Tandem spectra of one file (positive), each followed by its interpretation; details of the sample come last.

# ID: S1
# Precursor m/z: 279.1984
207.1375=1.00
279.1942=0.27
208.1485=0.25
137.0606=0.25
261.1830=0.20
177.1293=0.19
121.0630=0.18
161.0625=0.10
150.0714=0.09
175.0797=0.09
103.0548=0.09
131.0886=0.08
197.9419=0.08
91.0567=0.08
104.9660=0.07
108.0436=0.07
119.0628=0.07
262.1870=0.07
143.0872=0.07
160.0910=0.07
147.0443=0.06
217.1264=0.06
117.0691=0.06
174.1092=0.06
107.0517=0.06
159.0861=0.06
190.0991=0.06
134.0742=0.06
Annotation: Best ion formula, uncertain: C17H27O3+. This scan alone may not settle the call. RT 4.0 min.
Fragment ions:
279.1942 precursor
261.1830 C17H25O2+
207.1375 C13H19O2+
177.1293 C12H17O+
147.0443 C9H7O2+
143.0872 C11H11+
137.0606 C8H9O2+
121.0630 C8H9O+
117.0691 C9H9+
103.0548 C8H7+

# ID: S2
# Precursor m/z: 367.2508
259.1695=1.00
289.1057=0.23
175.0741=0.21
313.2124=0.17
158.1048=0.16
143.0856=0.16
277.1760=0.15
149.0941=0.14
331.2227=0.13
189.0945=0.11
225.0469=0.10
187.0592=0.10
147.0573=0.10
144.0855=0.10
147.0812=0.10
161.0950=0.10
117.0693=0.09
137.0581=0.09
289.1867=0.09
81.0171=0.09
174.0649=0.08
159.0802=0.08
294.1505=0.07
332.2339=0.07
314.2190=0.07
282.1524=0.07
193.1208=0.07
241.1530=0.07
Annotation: Best ion formula, uncertain: C21H35O5+. This scan alone may not settle the call. Some main peaks are unassigned, so the spectrum may be mixed. RT 3.5 min.

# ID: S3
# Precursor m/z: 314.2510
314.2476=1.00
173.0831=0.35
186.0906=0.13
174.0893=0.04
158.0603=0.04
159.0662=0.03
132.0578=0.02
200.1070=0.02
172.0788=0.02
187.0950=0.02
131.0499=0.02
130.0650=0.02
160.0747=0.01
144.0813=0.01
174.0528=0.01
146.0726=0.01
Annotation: [M+H]+ of C21H31NO; a weak lead is 3-methyl-2-undecyl-1H-quinolin-4-one, CCCCCCCCCCCc1[nH]c2ccccc2c(=O)c1C or something close to it. RT 4.2 min.
Ranked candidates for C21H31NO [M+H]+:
3-methyl-2-undecyl-1H-quinolin-4-one, CCCCCCCCCCCc1[nH]c2ccccc2c(=O)c1C (0.57)
1-methyl-2-undecylquinolin-4-one, CCCCCCCCCCCc1cc(=O)c2ccccc2n1C (0.12)
other (0.31)
Fragment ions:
314.2476 precursor
200.1070 C13H14NO+
186.0906 C12H12NO+
160.0747 C10H10NO+
158.0603 C10H8NO+
144.0813 C10H10N+
131.0499 C9H7O+
130.0650 C9H8N+

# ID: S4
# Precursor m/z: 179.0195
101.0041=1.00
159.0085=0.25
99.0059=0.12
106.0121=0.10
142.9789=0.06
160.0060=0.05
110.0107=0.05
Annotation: Best ion formula, uncertain: C4H12NaO2S2+. RT 0.9 min.
Fragment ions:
101.0041 C2H6NaOS+

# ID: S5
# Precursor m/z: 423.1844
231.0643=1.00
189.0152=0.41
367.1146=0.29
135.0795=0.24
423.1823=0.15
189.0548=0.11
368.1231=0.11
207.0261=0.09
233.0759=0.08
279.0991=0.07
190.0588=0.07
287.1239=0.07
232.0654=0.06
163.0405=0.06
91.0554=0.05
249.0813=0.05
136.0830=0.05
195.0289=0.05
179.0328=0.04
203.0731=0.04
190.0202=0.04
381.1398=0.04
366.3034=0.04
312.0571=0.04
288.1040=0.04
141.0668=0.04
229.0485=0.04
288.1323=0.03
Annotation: Best ion formula, uncertain: C25H27O6+. This scan alone may not settle the call. RT 4.1 min.
Ranked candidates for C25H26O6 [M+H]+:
CC1Oc2c3c(c(C(CC(=O)O)c4ccccc4)c(O)c2C(=O)C1C)OC(C)(C)C=C3 (0.22)
CC1Oc2c(c(O)c3c(c2C(CC(=O)O)c2ccccc2)OC(C)(C)C=C3)C(=O)C1C (0.21)
other (0.57)
Fragment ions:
423.1823 precursor
367.1146 C21H19O6+
279.0991 C18H15O3+
231.0643 C13H11O4+
195.0289 C9H7O5+
189.0548 C11H9O3+
179.0328 C9H7O4+
163.0405 C9H7O3+
135.0795 C9H11O+
91.0554 C7H7+

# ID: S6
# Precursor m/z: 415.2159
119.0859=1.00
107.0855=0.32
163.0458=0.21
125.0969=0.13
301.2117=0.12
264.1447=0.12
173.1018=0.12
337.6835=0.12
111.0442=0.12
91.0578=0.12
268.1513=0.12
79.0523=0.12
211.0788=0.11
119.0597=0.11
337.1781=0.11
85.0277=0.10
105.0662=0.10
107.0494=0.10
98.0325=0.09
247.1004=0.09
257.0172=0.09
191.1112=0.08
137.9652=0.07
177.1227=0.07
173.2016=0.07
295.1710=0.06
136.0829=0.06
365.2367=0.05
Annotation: Best ion formula, uncertain: C24H31O6+. This scan alone may not settle the call. RT 3.5 min.
Fragment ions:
337.1781 C22H25O3+
295.1710 C20H23O2+
125.0969 C8H13O+
119.0859 C9H11+
111.0442 C6H7O2+
107.0855 C8H11+
107.0494 C7H7O+
85.0277 C4H5O2+

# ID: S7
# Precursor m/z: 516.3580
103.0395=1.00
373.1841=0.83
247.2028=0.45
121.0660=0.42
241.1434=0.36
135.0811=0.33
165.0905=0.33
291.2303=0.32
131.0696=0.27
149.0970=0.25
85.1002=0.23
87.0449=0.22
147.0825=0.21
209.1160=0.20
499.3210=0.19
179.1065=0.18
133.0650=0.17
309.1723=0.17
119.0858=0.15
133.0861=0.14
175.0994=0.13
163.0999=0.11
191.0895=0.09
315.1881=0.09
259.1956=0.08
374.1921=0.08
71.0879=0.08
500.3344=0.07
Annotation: Tentatively CCCCCCCCCc1ccc(OCCOCCOCCOCCOCCOCC(=O)O)cc1 (C27H46O8, [M+NH4]+). RT 4.1 min.
Ranked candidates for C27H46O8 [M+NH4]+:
CCCCCCCCCc1ccc(OCCOCCOCCOCCOCCOCC(=O)O)cc1 (0.62)
CCC(C)CCC(CC)c1ccc(OCCOCCOCCOCCOCCOCC(=O)O)cc1 (0.04)
other (0.34)
Fragment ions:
499.3210 C27H47O8+
373.1841 C18H29O8+
291.2303 C19H31O2+
247.2028 C17H27O+
241.1434 C13H21O4+
209.1160 C12H17O3+
191.0895 C8H15O5+
179.1065 C11H15O2+
165.0905 C10H13O2+
149.0970 C10H13O+
135.0811 C9H11O+
133.0650 C9H9O+
131.0696 C6H11O3+
121.0660 C8H9O+
119.0858 C9H11+
103.0395 C4H7O3+
87.0449 C4H7O2+
85.1002 C6H13+

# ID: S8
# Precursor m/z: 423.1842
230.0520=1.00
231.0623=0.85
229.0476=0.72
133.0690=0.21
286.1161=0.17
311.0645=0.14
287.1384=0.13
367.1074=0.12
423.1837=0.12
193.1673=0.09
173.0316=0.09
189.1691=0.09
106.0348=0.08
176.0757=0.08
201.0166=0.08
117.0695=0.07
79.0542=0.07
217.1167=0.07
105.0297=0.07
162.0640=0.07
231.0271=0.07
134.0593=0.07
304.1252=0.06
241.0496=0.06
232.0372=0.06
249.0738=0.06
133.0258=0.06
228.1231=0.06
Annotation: Best ion formula, uncertain: C25H27O6+. This scan alone may not settle the call. Some main peaks are unassigned, so the spectrum may be mixed. RT 3.7 min.

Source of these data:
MS platform: Maxis II HD Bruker q-TOF
Run type: standard
Project: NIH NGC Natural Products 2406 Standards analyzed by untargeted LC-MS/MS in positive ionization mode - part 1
